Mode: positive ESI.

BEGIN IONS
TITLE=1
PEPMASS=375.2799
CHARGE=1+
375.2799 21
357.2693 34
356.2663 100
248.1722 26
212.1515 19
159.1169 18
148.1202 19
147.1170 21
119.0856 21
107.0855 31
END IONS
By mass alone: 159.1169 C12H15+, 147.1170 C11H15+, 119.0856 C9H11+, 107.0855 C8H11+. Formula: undetermined. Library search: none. Retention time: 4.4 min.

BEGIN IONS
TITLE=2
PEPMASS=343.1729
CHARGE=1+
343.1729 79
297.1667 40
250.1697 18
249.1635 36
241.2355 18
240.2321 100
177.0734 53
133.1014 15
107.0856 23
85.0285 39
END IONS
Mass differences fit CH2O2 to 297.1667. Peaks explained: 297.1667 C20H25S+, 177.0734 C11H13S+, 85.0285 C4H5O2+. Ion formula probably C21H27O2S+. Retention time: 4.4 min.

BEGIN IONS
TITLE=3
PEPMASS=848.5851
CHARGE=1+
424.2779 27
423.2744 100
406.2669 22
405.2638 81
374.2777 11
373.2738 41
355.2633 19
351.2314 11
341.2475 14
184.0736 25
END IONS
Formula: undetermined. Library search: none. Retention time: 4.4 min.

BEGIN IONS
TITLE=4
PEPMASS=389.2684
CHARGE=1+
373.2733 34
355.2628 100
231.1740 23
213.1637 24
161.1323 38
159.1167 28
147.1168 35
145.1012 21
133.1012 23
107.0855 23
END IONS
Assigned ions: 161.1323 C12H17+, 159.1167 C12H15+, 147.1168 C11H15+. The ion is C24H37O4+. Likely class: Steroids and steroid derivatives. Retention time: 4.4 min.

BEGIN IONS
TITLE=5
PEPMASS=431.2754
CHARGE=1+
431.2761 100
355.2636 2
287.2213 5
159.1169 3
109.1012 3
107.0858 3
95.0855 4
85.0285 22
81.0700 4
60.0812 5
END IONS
Tentatively Muricholic acid, CC(CCC(=O)O)C1CCC2C3C(O)C(O)C4CC(O)CCC4(C)C3CCC12C or a related isomer (C24H40O5, [M+Na]+). A better scan would help confirm this. Retention time: 4.4 min.
Possible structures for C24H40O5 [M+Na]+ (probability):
Muricholic acid, CC(CCC(=O)O)C1CCC2C3C(O)C(O)C4CC(O)CCC4(C)C3CCC12C 10%
3alpha,11beta,12beta-Trihydroxy-5beta-cholan-24-oic Acid, CC(CCC(=O)O)C1CCC2C3CCC4CC(O)CCC4(C)C3C(O)C(O)C12C 6%
1,3,12-Trihydroxycholan-24-oic acid, CC(CCC(=O)O)C1CCC2C3CCC4CC(O)CC(O)C4(C)C3CC(O)C12C 4%
3beta,5alpha,6beta-Trihydroxycholan-24-oic Acid, CC(CCC(=O)O)C1CCC2C3CC(O)C4(O)CC(O)CCC4(C)C3CCC12C 3%
something else 77%

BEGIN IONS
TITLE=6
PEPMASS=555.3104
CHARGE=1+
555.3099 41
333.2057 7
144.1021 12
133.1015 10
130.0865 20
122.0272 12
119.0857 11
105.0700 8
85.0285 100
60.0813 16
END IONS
By mass alone: 133.1015 C10H13+, 119.0857 C9H11+, 105.0700 C8H9+, 85.0285 C4H5O2+, 60.0813 C3H10N+. Formula: undetermined. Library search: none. Retention time: 4.4 min.

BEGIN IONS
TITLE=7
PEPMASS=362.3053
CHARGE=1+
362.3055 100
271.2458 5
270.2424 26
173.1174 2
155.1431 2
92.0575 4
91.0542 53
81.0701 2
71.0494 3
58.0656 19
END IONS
Main product ions: 270.2424 C16H32NO2+, 91.0542 C7H7+, 71.0494 C4H7O+, 58.0656 C3H8N+. Likely C[N+](C)(CCCCCCCCCCCCCC(=O)O)Cc1ccccc1 or a close isomer (C23H40NO2, [M]+). Retention time: 4.4 min.
Possible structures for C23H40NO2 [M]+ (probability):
C[N+](C)(CCCCCCCCCCCCCC(=O)O)Cc1ccccc1 76%
something else 24%

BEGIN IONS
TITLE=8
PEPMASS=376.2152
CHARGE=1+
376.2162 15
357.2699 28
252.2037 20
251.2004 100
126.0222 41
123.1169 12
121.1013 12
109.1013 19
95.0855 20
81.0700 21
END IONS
A weak lead: FA 16:2;O amide of taurine, C18H33NO5S, [M+H]+. Retention time: 4.4 min.

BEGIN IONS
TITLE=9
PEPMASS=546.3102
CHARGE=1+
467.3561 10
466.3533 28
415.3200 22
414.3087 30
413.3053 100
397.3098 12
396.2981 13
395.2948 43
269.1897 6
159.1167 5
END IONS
Mass differences fit SO3 to 466.3533. Ion formula probably C27H48NO8S+. A better scan would help confirm this. Retention time: 4.5 min.

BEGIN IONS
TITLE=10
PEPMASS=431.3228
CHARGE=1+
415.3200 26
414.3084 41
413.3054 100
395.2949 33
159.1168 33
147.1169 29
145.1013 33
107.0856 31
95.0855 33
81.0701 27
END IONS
By mass alone: 159.1168 C12H15+, 147.1169 C11H15+, 145.1013 C11H13+, 107.0856 C8H11+, 95.0855 C7H11+, 81.0701 C6H9+. Formula: undetermined. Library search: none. Retention time: 4.5 min.

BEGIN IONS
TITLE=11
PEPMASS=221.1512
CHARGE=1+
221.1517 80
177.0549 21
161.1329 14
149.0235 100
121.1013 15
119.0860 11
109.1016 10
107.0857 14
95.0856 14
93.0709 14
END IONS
Ion formula probably C12H22NaO2+. The call may need more than this one scan. Retention time: 4.5 min.

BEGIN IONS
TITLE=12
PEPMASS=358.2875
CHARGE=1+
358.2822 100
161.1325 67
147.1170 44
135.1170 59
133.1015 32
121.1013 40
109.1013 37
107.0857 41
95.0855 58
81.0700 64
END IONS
By mass alone: 161.1325 C12H17+, 147.1170 C11H15+, 135.1170 C10H15+, 133.1015 C10H13+, 109.1013 C8H13+, 107.0857 C8H11+, 95.0855 C7H11+, 81.0700 C6H9+. Formula: undetermined. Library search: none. Retention time: 4.5 min.

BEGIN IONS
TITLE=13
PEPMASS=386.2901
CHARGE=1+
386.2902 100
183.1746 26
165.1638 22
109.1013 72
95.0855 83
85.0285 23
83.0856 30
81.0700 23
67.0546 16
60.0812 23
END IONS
Likely formula C21H39NO5 ([M+H]+, ion C21H40NO5+). Retention time: 4.5 min.

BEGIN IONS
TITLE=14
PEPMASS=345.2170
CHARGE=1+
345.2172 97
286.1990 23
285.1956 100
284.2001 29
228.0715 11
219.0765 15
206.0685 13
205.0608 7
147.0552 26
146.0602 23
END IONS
Mass differences fit C2H4O2 to 285.1956. Likely formula C20H28N2O3 ([M+H]+, ion C20H29N2O3+). Retention time: 4.5 min.

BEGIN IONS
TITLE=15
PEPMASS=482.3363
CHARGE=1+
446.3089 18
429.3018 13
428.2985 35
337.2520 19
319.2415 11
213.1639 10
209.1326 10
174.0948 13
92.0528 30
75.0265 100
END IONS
Formula: undetermined. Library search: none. Retention time: 4.5 min.

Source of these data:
Source: Mus musculus
Mass spectrometer: Q-Exactive
Preparation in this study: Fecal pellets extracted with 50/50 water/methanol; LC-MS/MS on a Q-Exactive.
Sample metadata: latitude and longitude as deposited: 32.84 N, 117.26 W; dose: 4 weeks; treatment: room air control; material: feces; setting: On counter; cage: 12; time: collection 4; medium: high-fat diet; extract: 50/50 water/methanol; genotype: LDLR knockout
Data set: Mouse Fecal Metabolites
